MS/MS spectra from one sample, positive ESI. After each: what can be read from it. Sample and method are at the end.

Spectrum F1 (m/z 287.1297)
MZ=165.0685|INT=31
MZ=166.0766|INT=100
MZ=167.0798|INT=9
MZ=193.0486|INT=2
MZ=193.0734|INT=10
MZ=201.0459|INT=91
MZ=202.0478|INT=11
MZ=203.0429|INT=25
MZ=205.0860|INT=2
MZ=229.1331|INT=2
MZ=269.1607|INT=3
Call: [M+H]+ of C17H19ClN2, probably 1-[(4-Chlorophenyl)phenylmethyl]piperazine, Clc1ccc(C(c2ccccc2)N2CCNCC2)cc1. (p = 0.86). tR 267 s.
Possible structures for C17H19ClN2 [M+H]+ (probability): 0.86 1-[(4-Chlorophenyl)phenylmethyl]piperazine, Clc1ccc(C(c2ccccc2)N2CCNCC2)cc1; 0.14 none of these
Assigned peaks: 165.0685 = C13H9+; 166.0766 = C13H10+•; 201.0459 = C13H10Cl+ (loss of C4H10N2)

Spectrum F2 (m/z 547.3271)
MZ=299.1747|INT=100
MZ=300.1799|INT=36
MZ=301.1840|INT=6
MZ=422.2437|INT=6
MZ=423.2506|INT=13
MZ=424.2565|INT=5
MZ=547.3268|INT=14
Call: Ion C32H43N4O4+, likely [M+H]+ of C32H42N4O4; structure open. tR 268 s.

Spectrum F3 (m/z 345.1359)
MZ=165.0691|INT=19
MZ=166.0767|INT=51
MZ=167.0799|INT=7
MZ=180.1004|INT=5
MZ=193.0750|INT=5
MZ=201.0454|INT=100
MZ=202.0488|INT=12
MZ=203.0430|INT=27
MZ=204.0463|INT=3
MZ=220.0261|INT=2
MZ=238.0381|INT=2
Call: [M+H]+ of C19H21ClN2O2, probably De(carboxymethoxy) cetirizine acetic acid, O=C(O)CN1CCN(C(c2ccccc2)c2ccc(Cl)cc2)CC1. Class: Benzene and substituted derivatives. (p = 0.78). tR 269 s.
Possible structures for C19H21ClN2O2 [M+H]+ (probability): 0.78 De(carboxymethoxy) cetirizine acetic acid, O=C(O)CN1CCN(C(c2ccccc2)c2ccc(Cl)cc2)CC1; 0.22 none of these
Assigned peaks: 165.0691 = C13H9+; 166.0767 = C13H10+•; 180.1004 = C10H14NO2+; 193.0750 = C13H9N2+; 201.0454 = C13H10Cl+

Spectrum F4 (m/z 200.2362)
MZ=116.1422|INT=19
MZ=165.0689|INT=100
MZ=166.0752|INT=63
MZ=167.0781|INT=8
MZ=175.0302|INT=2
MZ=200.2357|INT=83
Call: Ion formula C13H30N+; adduct and structure open. A better scan would help confirm this. Some main peaks are unassigned, so the spectrum may be mixed. tR 273 s.

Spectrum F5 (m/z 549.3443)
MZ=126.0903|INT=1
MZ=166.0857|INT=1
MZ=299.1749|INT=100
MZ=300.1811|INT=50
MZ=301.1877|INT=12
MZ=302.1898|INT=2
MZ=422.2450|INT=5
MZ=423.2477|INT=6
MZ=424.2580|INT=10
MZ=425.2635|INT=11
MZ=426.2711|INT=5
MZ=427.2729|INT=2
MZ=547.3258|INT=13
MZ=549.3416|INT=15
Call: Best ion formula, uncertain: C32H45N4O4+. A better scan would help confirm this. tR 273 s.

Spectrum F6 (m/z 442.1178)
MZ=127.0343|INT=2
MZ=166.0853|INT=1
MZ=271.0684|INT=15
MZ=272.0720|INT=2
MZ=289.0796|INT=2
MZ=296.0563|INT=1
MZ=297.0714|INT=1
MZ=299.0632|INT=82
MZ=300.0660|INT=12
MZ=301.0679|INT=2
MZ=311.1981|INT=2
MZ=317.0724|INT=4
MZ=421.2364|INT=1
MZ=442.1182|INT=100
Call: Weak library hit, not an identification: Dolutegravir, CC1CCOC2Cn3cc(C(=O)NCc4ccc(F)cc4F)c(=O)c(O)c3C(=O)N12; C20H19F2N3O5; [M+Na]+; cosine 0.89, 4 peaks. tR 274 s.

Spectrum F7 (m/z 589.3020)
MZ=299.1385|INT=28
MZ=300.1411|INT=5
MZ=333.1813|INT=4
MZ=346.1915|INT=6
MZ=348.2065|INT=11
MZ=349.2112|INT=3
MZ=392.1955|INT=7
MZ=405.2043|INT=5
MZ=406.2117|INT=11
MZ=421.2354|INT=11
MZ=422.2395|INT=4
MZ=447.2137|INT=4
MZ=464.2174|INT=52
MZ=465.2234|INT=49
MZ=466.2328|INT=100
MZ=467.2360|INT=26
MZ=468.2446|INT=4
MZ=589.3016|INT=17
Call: Ion C33H41N4O6+, likely [M+H]+ of C33H40N4O6; structure open. Class: Tetrapyrroles and derivatives. (p = 0.86). tR 275 s.
Possible structures for C33H40N4O6 [M+H]+ (probability): 0.13 CC=C1C(=CC2=NC(=Cc3[nH]c(CC4NC(=O)C(CC)=C4C)c(C)c3CCC(=O)O)C(CCC(=O)O)=C2C)NC(=O)C1C (in silico); 0.87 none of these
Assigned peaks: 299.1385 = C20H17N3+•; 348.2065 = C24H28O2+•; 405.2043 = C26H29O4+; 464.2174 = C31H30NO3+; 465.2234 = C28H33O6+; 466.2328 = C31H32NO3+; 468.2446 = C26H34N3O5+; 589.3016 = precursor

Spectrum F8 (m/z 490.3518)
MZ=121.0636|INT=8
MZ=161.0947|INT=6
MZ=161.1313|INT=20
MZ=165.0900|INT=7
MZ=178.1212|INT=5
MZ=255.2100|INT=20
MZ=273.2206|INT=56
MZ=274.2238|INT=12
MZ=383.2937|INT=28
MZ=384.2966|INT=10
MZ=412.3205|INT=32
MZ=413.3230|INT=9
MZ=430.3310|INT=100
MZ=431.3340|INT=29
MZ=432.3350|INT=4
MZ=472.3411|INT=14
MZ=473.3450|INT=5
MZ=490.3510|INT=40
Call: Ion formula C29H48NO5+; adduct and structure open. tR 279 s.

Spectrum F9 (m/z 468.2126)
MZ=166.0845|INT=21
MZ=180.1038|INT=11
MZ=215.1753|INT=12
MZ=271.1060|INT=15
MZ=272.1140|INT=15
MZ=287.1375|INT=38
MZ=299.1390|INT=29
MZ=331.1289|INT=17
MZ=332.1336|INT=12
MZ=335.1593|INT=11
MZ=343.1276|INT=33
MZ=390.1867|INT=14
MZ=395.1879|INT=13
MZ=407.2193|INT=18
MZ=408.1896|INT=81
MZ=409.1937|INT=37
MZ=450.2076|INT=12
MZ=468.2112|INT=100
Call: Ion C25H30N3O6+, likely [M+H]+ of C25H29N3O6; structure open. A better scan would help confirm this. (p = 0.89). tR 280 s.
Assigned peaks: 166.0845 = C9H12NO2+; 271.1060 = C15H15N2O3+; 272.1140 = C15H16N2O3+•; 287.1375 = C16H19N2O3+; 331.1289 = C22H19O3+; 332.1336 = C17H20N2O5+•; 343.1276 = C18H19N2O5+; 390.1867 = C21H28NO6+ (loss of C4H2N2); 407.2193 = C24H29N3O3+•; 468.2112 = precursor

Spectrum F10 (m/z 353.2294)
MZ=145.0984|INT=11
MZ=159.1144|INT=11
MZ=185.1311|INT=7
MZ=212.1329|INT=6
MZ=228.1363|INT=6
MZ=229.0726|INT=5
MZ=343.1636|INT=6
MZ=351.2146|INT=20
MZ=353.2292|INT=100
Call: Best ion formula, uncertain: C18H34NaO5+. A better scan would help confirm this. tR 281 s.

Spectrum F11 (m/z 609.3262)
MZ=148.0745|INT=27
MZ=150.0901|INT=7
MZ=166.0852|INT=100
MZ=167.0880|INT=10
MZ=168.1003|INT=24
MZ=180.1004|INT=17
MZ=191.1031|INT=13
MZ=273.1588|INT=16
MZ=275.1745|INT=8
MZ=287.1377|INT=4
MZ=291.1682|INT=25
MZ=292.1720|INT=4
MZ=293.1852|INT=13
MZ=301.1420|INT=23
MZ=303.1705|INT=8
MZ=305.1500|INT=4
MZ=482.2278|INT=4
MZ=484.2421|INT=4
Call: Ion C33H45N4O7+, likely [M+H]+ of C33H44N4O7; structure open. Class: Tetrapyrroles and derivatives. (p = 0.85). tR 281 s.
Possible structures for C33H44N4O7 [M+H]+ (probability): 0.10 CCC1=C(C)C(Cc2[nH]c(Cc3[nH]c(CC4NC(=O)C(C)=C4CCO)c(C)c3CCC(=O)O)c(CCC(=O)O)c2C)NC1=O; 0.90 none of these
Assigned peaks: 148.0745 = C9H10NO+; 150.0901 = C9H12NO+; 166.0852 = C9H12NO2+; 168.1003 = C9H14NO2+; 180.1004 = C10H14NO2+; 191.1031 = C10H13N3O+•; 273.1588 = C16H21N2O2+; 275.1745 = C16H23N2O2+; 287.1377 = C16H19N2O3+; 291.1682 = C16H23N2O3+

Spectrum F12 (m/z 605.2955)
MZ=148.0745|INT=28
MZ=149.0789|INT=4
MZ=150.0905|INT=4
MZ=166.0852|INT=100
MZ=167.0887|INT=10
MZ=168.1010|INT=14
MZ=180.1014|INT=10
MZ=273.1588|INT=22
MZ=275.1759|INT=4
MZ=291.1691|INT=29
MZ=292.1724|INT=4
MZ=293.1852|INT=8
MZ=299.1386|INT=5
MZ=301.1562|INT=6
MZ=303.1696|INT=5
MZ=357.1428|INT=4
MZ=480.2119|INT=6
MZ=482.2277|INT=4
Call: Ion C33H41N4O7+, likely [M+H]+ of C33H40N4O7; structure open. (p = 0.84). tR 282 s.
Assigned peaks: 148.0745 = C9H10NO+; 150.0905 = C9H12NO+; 166.0852 = C9H12NO2+; 168.1010 = C9H14NO2+; 180.1014 = C10H14NO2+; 273.1588 = C16H21N2O2+; 291.1691 = C16H23N2O3+; 293.1852 = C16H25N2O3+; 301.1562 = C22H21O+; 357.1428 = C19H21N2O5+; 480.2119 = C31H30NO4+; 482.2277 = C31H32NO4+

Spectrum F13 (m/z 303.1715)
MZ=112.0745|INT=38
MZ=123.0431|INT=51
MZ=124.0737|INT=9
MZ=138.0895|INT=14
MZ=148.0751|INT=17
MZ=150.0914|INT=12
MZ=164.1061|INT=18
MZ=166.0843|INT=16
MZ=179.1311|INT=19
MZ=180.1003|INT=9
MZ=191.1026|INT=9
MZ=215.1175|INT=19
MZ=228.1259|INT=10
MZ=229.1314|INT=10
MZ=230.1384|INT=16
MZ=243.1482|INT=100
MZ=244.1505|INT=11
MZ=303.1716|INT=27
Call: Best ion formula, uncertain: C17H23N2O3+. (p = 0.67). tR 284 s.
Assigned peaks: 112.0745 = C6H10NO+; 123.0431 = C7H7O2+; 124.0737 = C7H10NO+; 138.0895 = C8H12NO+; 148.0751 = C9H10NO+; 164.1061 = C10H14NO+; 166.0843 = C9H12NO2+; 180.1003 = C10H14NO2+; 229.1314 = C14H17N2O+ (loss of C3H6O2); 230.1384 = C14H18N2O+•; 243.1482 = C15H19N2O+ (loss of C2H4O2)

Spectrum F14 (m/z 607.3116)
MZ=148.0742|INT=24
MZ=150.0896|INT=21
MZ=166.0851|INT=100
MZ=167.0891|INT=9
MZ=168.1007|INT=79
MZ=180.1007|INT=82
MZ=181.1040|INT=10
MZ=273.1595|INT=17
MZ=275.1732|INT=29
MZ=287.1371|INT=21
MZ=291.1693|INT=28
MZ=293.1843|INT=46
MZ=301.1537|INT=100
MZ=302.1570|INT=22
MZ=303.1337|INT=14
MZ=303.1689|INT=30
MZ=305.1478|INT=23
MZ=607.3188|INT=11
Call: Ion C33H43N4O7+, likely [M+H]+ of C33H42N4O7; structure open. Class: Tetrapyrroles and derivatives. (p = 0.82). tR 284 s.
Assigned peaks: 148.0742 = C9H10NO+; 150.0896 = C9H12NO+; 166.0851 = C9H12NO2+; 168.1007 = C9H14NO2+; 180.1007 = C10H14NO2+; 275.1732 = C16H23N2O2+; 287.1371 = C16H19N2O3+; 291.1693 = C16H23N2O3+; 293.1843 = C16H25N2O3+; 301.1537 = C17H21N2O3+; 303.1689 = C17H23N2O3+; 305.1478 = C16H21N2O4+

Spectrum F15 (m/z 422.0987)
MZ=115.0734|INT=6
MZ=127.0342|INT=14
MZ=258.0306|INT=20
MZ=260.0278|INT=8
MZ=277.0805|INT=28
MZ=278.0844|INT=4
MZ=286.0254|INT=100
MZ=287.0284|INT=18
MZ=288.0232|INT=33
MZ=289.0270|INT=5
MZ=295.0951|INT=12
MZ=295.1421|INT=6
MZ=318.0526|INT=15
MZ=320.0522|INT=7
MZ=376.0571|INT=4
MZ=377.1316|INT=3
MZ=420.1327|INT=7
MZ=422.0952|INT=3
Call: Tentatively O-Des[2-aminoethyl]-O-carboxymethyl dehydroamlodipine, CCOC(=O)c1c(COCC(=O)O)nc(C)c(C(=O)OC)c1-c1ccccc1Cl (C20H20ClNO7, [M+H]+). (p = 0.65). tR 298 s.
Possible structures for C20H20ClNO7 [M+H]+ (probability): 0.65 O-Des[2-aminoethyl]-O-carboxymethyl dehydroamlodipine, CCOC(=O)c1c(COCC(=O)O)nc(C)c(C(=O)OC)c1-c1ccccc1Cl; 0.35 none of these
Assigned peaks: 115.0734 = C6H11O2+; 258.0306 = C14H9ClNO2+; 286.0254 = C15H9ClNO3+; 288.0232 = C11H11ClNO6+; 295.0951 = C18H15O4+; 320.0522 = C12H15ClNO7+; 422.0952 = precursor

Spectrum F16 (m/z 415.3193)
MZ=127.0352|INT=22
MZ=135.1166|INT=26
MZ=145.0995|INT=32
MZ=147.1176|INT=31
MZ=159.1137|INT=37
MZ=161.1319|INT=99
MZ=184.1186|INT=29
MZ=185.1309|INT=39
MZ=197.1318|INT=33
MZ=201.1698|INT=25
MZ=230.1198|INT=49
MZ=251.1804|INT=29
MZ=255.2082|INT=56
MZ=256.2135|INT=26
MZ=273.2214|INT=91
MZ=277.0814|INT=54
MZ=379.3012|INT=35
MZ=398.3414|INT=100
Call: Ion formula C27H43O3+; adduct and structure open. A better scan would help confirm this. tR 298 s.

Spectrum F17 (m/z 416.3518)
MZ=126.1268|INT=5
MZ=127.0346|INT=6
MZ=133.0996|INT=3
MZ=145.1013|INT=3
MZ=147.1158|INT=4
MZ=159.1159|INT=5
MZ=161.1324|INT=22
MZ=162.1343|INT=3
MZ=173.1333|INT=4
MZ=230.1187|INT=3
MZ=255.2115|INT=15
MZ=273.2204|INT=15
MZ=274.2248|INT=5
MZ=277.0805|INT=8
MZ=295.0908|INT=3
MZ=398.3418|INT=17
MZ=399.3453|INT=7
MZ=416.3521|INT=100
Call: Fragments with one fitting formula: 159.1159 C12H15+, 147.1158 C11H15+, 133.0996 C10H13+, 126.1268 C8H16N+. tR 299 s.

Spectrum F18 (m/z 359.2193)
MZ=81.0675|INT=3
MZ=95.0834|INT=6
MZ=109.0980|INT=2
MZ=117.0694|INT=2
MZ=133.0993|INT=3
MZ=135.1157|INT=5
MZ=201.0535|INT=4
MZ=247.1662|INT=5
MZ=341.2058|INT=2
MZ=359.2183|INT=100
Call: Best ion formula, uncertain: C20H32NaO4+. (p = 0.50). tR 302 s.
Assigned peaks: 117.0694 = C9H9+; 133.0993 = C10H13+; 135.1157 = C10H15+; 341.2058 = C20H30NaO3+ (loss of H2O); 359.2183 = precursor

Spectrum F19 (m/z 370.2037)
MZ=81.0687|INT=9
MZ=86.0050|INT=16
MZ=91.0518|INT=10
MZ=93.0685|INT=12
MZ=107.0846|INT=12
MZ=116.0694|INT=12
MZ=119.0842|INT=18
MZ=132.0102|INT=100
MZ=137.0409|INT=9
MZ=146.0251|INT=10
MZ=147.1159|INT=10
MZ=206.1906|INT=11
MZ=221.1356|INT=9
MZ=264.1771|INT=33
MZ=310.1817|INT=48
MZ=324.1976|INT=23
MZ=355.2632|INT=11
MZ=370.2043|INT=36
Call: Best ion formula, uncertain: C19H32NO4S+. (p = 0.62). tR 308 s.
Assigned peaks: 81.0687 = C6H9+; 86.0050 = C3H4NS+; 93.0685 = C7H9+; 107.0846 = C8H11+; 116.0694 = C5H10NO2+; 119.0842 = C9H11+; 132.0102 = C4H6NO2S+; 137.0409 = C8H9S+; 146.0251 = C5H8NO2S+; 147.1159 = C11H15+; 264.1771 = C16H26NS+; 310.1817 = C17H28NO2S+ (loss of C2H4O2); 324.1976 = C18H30NO2S+ (loss of CH2O2); 370.2043 = precursor

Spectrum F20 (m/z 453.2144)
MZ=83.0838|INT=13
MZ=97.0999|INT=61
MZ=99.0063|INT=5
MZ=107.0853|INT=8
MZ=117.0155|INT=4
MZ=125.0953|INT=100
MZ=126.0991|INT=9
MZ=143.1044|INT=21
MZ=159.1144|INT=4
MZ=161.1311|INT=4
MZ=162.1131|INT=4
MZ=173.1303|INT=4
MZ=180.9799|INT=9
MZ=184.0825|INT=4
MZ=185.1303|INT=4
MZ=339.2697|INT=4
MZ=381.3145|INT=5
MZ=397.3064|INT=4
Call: Ion C20H37O9S+, likely [M+H]+ of C20H36O9S; structure open. Class: Fatty Acyls. This ion alone may not settle the call. (p = 0.80). tR 313 s.
Assigned peaks: 83.0838 = C6H11+; 97.0999 = C7H13+; 99.0063 = C4H3O3+; 107.0853 = C8H11+; 125.0953 = C8H13O+

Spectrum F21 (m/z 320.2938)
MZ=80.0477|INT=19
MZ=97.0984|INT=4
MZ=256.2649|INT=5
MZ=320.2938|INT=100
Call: Best ion formula, uncertain: C21H38NO+. A better scan would help confirm this. tR 313 s.

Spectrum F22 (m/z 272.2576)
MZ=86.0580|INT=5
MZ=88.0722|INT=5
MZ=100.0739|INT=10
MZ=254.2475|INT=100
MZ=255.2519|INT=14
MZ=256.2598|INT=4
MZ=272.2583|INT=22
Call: Best ion formula, uncertain: C16H34NO2+. A better scan would help confirm this. tR 314 s.

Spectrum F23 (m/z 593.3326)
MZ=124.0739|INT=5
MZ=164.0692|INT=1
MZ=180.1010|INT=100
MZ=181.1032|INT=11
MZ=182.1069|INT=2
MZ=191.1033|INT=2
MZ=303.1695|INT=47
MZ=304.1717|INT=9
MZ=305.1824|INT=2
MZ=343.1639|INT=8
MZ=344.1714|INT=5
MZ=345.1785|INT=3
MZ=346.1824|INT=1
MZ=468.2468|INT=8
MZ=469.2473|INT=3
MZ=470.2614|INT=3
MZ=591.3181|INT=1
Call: Tentatively Urobilinogen, CCC1=C(C)C(Cc2[nH]c(Cc3[nH]c(CC4NC(=O)C(C)=C4CC)c(C)c3CCC(=O)O)c(CCC(=O)O)c2C)NC1=O (C33H44N4O6, [M+H]+). (p = 0.65). tR 316 s.
Possible structures for C33H44N4O6 [M+H]+ (probability): 0.65 Urobilinogen, CCC1=C(C)C(Cc2[nH]c(Cc3[nH]c(CC4NC(=O)C(C)=C4CC)c(C)c3CCC(=O)O)c(CCC(=O)O)c2C)NC1=O; 0.06 CCC1=C(C)C(Cc2[nH]c(Cc3[nH]c(CC4NC(=O)C(CC)=C4C)c(C)c3CCC(=O)O)c(CCC(=O)O)c2C)NC1=O; 0.29 none of these
Assigned peaks: 124.0739 = C7H10NO+; 180.1010 = C10H14NO2+; 303.1695 = C17H23N2O3+; 343.1639 = C19H23N2O4+; 344.1714 = C22H22N3O+

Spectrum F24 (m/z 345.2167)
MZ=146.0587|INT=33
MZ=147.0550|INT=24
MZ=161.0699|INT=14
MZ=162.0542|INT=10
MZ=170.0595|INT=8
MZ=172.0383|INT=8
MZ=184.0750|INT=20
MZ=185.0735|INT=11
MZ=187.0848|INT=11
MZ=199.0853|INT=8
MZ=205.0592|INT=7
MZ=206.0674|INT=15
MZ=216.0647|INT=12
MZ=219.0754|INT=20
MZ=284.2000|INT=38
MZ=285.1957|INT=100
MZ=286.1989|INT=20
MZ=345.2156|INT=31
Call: Ion C20H29N2O3+, likely [M+H]+ of C20H28N2O3; structure open. (p = 0.85). tR 317 s.
Assigned peaks: 146.0587 = C9H8NO+; 147.0550 = C8H7N2O+; 161.0699 = C9H9N2O+; 162.0542 = C9H8NO2+; 170.0595 = C11H8NO+; 172.0383 = C10H6NO2+; 184.0750 = C12H10NO+; 187.0848 = C11H11N2O+; 199.0853 = C12H11N2O+; 205.0592 = C10H9N2O3+; 206.0674 = C10H10N2O3+•; 216.0647 = C12H10NO3+; 219.0754 = C11H11N2O3+; 284.2000 = C19H26NO+ (loss of CH3NO2); 345.2156 = precursor

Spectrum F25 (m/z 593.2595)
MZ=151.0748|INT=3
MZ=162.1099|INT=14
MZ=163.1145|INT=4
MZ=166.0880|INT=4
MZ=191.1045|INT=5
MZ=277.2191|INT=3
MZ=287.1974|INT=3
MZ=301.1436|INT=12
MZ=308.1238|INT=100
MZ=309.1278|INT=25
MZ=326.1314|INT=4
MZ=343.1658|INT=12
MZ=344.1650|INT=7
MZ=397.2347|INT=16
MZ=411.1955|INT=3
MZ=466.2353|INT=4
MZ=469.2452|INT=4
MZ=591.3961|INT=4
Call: Ion formula C34H38N2NaO6+; adduct and structure open. A better scan would help confirm this. (p = 0.90). tR 328 s.
Assigned peaks: 191.1045 = C12H15O2+; 301.1436 = C21H19NO+•; 397.2347 = C25H33O4+; 466.2353 = C31H32NO3+

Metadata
Sample origin: Homo sapiens
Mass spectrometer: maXis
Preparation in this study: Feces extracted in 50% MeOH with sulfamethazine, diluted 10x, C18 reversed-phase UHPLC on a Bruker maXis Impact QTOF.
Material: feces
Method: C18 RP-UHPLC, Bruker maXis Impact
Treatment: no buffer
Clinical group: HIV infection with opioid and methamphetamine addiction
Extract: 50% methanol
Study: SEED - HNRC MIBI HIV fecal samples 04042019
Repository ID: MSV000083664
